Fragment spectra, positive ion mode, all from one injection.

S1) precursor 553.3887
133.0985 9; 159.1158 14 [C12H15+]; 173.1324 10 [C13H17+]; 201.1614 17 [C15H21+]; 267.1567 9 [C15H23O4+]; 415.3039 9; 433.3141 23; 434.3169 9; 451.3193 37 [C30H43O3+]; 452.3229 12; 535.3702 12; 536.3729 11; 551.3268 11; 553.3880 100 [precursor]
Best ion formula, uncertain: C35H53O5+. Retention 7.3 min.

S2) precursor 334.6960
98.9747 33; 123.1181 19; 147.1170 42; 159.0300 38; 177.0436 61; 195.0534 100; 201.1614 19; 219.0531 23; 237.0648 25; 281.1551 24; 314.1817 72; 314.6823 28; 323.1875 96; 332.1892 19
Unassigned. Retention 7.3 min.

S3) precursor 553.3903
109.0988 9; 159.1174 12 [C12H15+]; 161.1305 9; 173.1330 11 [C13H17+]; 187.1482 10 [C14H19+]; 274.0713 13; 324.1220 10; 329.2085 10 [C21H29O3+]; 415.2996 9; 433.3089 45 [C30H41O2+]; 434.3107 9; 451.3180 38 [C30H43O3+]; 535.3796 13 [C35H51O4+ (H2O lost)]; 553.3874 100 [precursor]
Best ion formula, uncertain: C35H53O5+. A better scan would help confirm this. Retention 7.3 min.

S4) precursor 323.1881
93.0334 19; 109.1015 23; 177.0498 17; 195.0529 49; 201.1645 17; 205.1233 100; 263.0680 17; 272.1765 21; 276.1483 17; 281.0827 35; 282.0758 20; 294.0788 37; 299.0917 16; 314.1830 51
Fragments with one fitting formula: 109.1015 C8H13+. Retention 7.3 min.

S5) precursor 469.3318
145.0990 34; 147.1160 23 [C11H15+]; 159.1172 24 [C12H15+]; 161.1321 17 [C12H17+]; 187.1482 25 [C14H19+]; 189.1631 27 [C14H21+]; 201.1640 26 [C15H21+]; 211.1471 15 [C16H19+]; 337.2552 15; 363.2687 19 [C26H35O+]; 381.2798 36 [C26H37O2+ (C4H8O2 lost)]; 433.3100 39 [C30H41O2+ (2 H2O lost)]; 451.3199 91 [C30H43O3+ (H2O lost)]; 469.3305 100 [precursor]
Tentatively 11-Anhydro-16-oxoalisol A, CC(CC(O)C(O)C(C)(C)O)C1=C2C=CC3C4(C)CCC(=O)C(C)(C)C4CCC3(C)C2(C)CC1=O or a related isomer (C30H46O5, [M+H-H2O]+). Likely class: Prenol lipids. Retention 7.4 min.
Possible structures for C30H46O5 [M+H-H2O]+ (probability): 11-Anhydro-16-oxoalisol A, CC(CC(O)C(O)C(C)(C)O)C1=C2C=CC3C4(C)CCC(=O)C(C)(C)C4CCC3(C)C2(C)CC1=O, p=0.40 | not listed, p=0.60

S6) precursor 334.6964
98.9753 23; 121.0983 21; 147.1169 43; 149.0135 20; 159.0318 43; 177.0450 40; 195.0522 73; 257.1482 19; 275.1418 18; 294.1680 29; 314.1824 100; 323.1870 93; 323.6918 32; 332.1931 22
No confident match or formula. Retention 7.4 min.

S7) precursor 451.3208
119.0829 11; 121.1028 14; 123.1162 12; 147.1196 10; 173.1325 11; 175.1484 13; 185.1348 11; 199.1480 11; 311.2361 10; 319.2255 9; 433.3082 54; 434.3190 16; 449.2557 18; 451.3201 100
Best ion formula, uncertain: C30H43O3+. Retention 7.4 min.

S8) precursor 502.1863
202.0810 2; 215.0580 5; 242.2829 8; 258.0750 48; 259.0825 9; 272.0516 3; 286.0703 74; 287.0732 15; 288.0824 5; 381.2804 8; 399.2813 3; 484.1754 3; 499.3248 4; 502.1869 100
Formula candidates: C24H33NNaO7S+ 0.16; C21H32N3O9S+ 0.13. Retention 7.4 min.

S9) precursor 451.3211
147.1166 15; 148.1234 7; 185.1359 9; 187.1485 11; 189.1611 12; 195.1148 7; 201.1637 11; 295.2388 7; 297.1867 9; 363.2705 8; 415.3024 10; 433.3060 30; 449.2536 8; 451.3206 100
Best ion formula, uncertain: C30H43O3+. Retention 7.4 min.

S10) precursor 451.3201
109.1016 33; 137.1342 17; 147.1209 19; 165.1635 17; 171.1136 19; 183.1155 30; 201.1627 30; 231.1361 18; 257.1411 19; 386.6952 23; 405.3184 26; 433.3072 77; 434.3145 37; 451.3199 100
Best ion formula, uncertain: C30H43O3+. Retention 7.4 min.

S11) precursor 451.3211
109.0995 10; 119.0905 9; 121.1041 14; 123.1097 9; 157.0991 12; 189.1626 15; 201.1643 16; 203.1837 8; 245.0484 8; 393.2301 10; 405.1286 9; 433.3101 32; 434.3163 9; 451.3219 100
Best ion formula, uncertain: C30H43O3+. Retention 7.4 min.

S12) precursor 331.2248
81.0300 24 [C3H6NaO+]; 81.0704 11 [C6H9+]; 95.0855 14 [C7H11+]; 111.0410 31 [C4H8NaO2+]; 147.1175 15 [C11H15+]; 157.0187 9; 159.0348 9; 169.0846 12 [C9H13O3+]; 195.0541 18; 203.1761 12; 243.1720 100; 244.1748 15; 314.1831 10; 331.2246 64 [precursor]
Best ion formula, uncertain: C19H32NaO3+. Likely class: Prenol lipids. A better scan would help confirm this. Retention 7.4 min.
Possible structures for C19H32O3 [M+Na]+ (probability): CC1=CC2C(CC1OC(=O)C(C)C)C(C)CCC2C(C)(C)O, p=0.14 | not listed, p=0.86

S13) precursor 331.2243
81.0305 93 [C3H6NaO+]; 81.0685 15; 95.0861 15 [C7H11+]; 111.0400 53 [C4H8NaO2+]; 129.0526 15 [C4H10NaO3+]; 147.1186 15; 169.0840 15; 203.1756 11; 243.1718 58; 244.1728 10; 273.0813 10; 314.1896 15; 329.1814 10; 331.2236 100 [precursor]
Best ion formula, uncertain: C19H32NaO3+. Likely class: Prenol lipids. Retention 7.4 min.
Possible structures for C19H32O3 [M+Na]+ (probability): CC1=CC2C(CC1OC(=O)C(C)C)C(C)CCC2C(C)(C)O, p=0.22 | not listed, p=0.78

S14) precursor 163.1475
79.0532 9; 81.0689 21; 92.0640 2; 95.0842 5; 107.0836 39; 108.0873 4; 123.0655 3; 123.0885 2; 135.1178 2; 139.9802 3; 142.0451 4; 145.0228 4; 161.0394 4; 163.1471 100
Composition C12H19+; not identified further. A better scan would help confirm this. Retention 7.5 min.

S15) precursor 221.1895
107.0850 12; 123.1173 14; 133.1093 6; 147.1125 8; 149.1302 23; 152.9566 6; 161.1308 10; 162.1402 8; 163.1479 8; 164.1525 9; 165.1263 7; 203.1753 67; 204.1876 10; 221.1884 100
Composition C15H25O+; not identified further. Retention 7.5 min.

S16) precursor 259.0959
177.0542 2 [C10H9O3+ (C5H6O lost)]; 189.0530 4 [C11H9O3+ (C4H6O lost)]; 201.0547 3 [C12H9O3+ (C3H6O lost)]; 205.0505 6 [C11H9O4+ (C4H6 lost)]; 213.0560 3; 217.0508 4 [C12H9O4+ (C3H6 lost)]; 217.0824 2; 227.0687 5 [C14H11O3+ (CH4O lost)]; 228.0748 1; 229.0499 16 [C13H9O4+ (C2H6 lost)]; 231.0647 2 [C13H11O4+ (C2H4 lost)]; 243.0660 2 [C14H11O4+ (CH4 lost)]; 244.0752 2; 259.0962 100 [precursor]
Likely formula C15H14O4 ([M+H]+, ion C15H15O4+). Likely class: Coumarins and derivatives. Retention 7.5 min.
Possible structures for C15H14O4 [M+H]+ (probability): Xanthoxyletin, COc1c2c(cc3oc(=O)ccc13)OC(C)(C)C=C2, p=0.24 | 5-Methoxyseselin, COc1cc2c(c3oc(=O)ccc13)C=CC(C)(C)O2, p=0.07 | not listed, p=0.69

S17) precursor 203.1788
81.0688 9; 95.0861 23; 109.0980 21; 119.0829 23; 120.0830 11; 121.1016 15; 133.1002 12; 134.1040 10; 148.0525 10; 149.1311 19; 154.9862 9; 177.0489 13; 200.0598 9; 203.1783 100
Composition C15H23+; not identified further. Retention 7.5 min.

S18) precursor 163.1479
81.0536 6; 81.0691 14 [C6H9+ (C6H10 lost)]; 91.0561 6; 107.0840 12 [C8H11+ (C4H8 lost)]; 108.0863 5; 154.0804 5; 163.1480 100 [precursor]
Composition C12H19+; not identified further. A better scan would help confirm this. Retention 7.5 min.

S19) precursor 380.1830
81.0321 2; 172.0747 2; 181.0901 2; 202.0911 3; 205.0582 2; 210.1020 2; 224.1084 8; 226.0862 11 [C14H12NO2+]; 241.1111 3; 256.1325 71 [C16H18NO2+]; 257.1386 8; 275.0689 2; 288.1636 2; 380.1835 100 [precursor]
Likely formula C21H27NO4 ([M+Na]+, ion C21H27NNaO4+). Likely class: Quinolines and derivatives. Retention 7.5 min.

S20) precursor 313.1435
187.0407 2; 187.0769 2; 203.0348 5 [C11H7O4+]; 215.0344 5 [C12H7O4+ (C7H14 lost)]; 215.1062 3 [C14H15O2+ (C5H6O2 lost)]; 217.0447 2; 229.0893 2; 243.0977 3; 255.1032 2; 257.0815 23 [C15H13O4+ (C4H8 lost)]; 259.0940 3 [C15H15O4+ (C4H6 lost)]; 271.0963 11 [C16H15O4+ (C3H6 lost)]; 283.0970 2 [C17H15O4+ (C2H6 lost)]; 313.1435 100 [precursor]
Likely formula C19H20O4 ([M+H]+, ion C19H21O4+). Retention 7.5 min.

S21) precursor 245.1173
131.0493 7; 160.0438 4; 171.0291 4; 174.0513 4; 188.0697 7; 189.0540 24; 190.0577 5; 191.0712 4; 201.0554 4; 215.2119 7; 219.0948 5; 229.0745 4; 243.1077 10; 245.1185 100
Tentatively Osthole, COc1ccc2ccc(=O)oc2c1CC=C(C)C or a related isomer (C15H16O3, [M+H]+). Retention 7.6 min.

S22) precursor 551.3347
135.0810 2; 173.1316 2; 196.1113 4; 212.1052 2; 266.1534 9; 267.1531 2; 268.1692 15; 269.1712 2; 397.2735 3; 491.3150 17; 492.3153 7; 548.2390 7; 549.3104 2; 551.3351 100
Likely formula C32H48O6 ([M+Na]+, ion C32H48NaO6+). Retention 7.6 min.

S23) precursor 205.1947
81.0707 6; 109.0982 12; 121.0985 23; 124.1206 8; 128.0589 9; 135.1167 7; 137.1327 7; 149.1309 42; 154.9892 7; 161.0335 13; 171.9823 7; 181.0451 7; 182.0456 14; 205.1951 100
Composition C15H25+; not identified further. Retention 7.6 min.

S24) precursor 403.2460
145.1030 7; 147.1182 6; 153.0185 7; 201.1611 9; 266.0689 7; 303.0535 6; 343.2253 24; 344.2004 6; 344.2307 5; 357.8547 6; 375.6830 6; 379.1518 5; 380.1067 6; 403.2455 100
Composition C22H36NaO5+; not identified further. A better scan would help confirm this. Retention 7.7 min.

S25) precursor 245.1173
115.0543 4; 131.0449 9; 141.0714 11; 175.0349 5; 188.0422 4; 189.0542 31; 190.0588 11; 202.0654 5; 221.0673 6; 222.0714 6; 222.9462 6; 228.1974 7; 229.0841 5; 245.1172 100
Tentatively Osthole, COc1ccc2ccc(=O)oc2c1CC=C(C)C or a related isomer (C15H16O3, [M+H]+). Retention 7.7 min.

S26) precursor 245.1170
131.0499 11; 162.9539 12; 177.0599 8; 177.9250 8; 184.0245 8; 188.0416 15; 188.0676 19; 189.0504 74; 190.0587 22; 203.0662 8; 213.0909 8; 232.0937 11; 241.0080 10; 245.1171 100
Likely formula C15H16O3 ([M+H]+, ion C15H17O3+). Some main peaks are unassigned, so the spectrum may be mixed. Retention 7.7 min.

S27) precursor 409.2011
153.0185 28 [C7H5O4+]; 154.0277 7; 186.0655 7; 201.0506 8; 201.1249 8; 227.0667 7; 255.0670 10; 267.0612 19; 279.0667 11 [C17H11O4+]; 335.1303 15; 341.1394 18 [C20H21O5+ (C5H8 lost)]; 353.1369 56 [C21H21O5+ (C4H8 lost)]; 354.1396 16; 409.2002 100 [precursor]
Likely formula C25H28O5 ([M+H]+, ion C25H29O5+). A better scan would help confirm this. Retention 7.7 min.
Possible structures for C25H28O5 [M+H]+ (probability): Abyssinone V, CC(C)=CCc1cc(C2CC(=O)c3c(O)cc(O)cc3O2)cc(CC=C(C)C)c1O, p=0.31 | CC(C)=CCc1cc(C2CC(=O)c3c(O)cc(O)cc3O2)cc2c1OC(C)(C)CC2, p=0.03 | not listed, p=0.66

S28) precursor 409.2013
153.0175 25 [C7H5O4+]; 179.0353 4; 201.0559 5; 201.1289 7; 227.0731 4; 255.0642 9 [C15H11O4+]; 267.0644 6 [C16H11O4+]; 279.0630 6 [C17H11O4+]; 285.0845 5; 335.1293 24 [C21H19O4+ (C4H10O lost)]; 341.1374 8 [C20H21O5+ (C5H8 lost)]; 353.1402 63 [C21H21O5+ (C4H8 lost)]; 354.1440 12; 409.2013 100 [precursor]
Likely formula C25H28O5 ([M+H]+, ion C25H29O5+). A better scan would help confirm this. Retention 7.7 min.
Possible structures for C25H28O5 [M+H]+ (probability): Abyssinone V, CC(C)=CCc1cc(C2CC(=O)c3c(O)cc(O)cc3O2)cc(CC=C(C)C)c1O, p=0.31 | CC(C)=CCc1cc(C2CC(=O)c3c(O)cc(O)cc3O2)cc2c1OC(C)(C)CC2, p=0.03 | not listed, p=0.66

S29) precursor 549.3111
181.0882 18; 182.0962 9 [C13H12N+]; 196.1115 29 [C14H14N+]; 197.1152 8; 218.0953 5 [C16H12N+]; 232.1128 5 [C17H14N+]; 248.1430 21 [C18H18N+]; 249.1455 8; 266.1544 100 [C18H20NO+]; 267.1571 18; 443.2491 5 [C32H31N2+]; 531.3017 20 [C36H39N2O2+ (H2O lost)]; 532.3075 6; 549.3105 12 [precursor]
Best ion formula, uncertain: C36H41N2O3+. Retention 7.7 min.

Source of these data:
Species: Citrus sinensis
Acquired on: maXis 4G
Preparation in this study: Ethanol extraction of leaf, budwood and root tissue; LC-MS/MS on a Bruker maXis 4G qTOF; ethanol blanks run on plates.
Genotype: rootstock Swingle
Extract: ethanol
Setting: orchard grove
Health: Sick
Material: Roots
Strain: Valencia scion
Disease rating: 5
Dataset: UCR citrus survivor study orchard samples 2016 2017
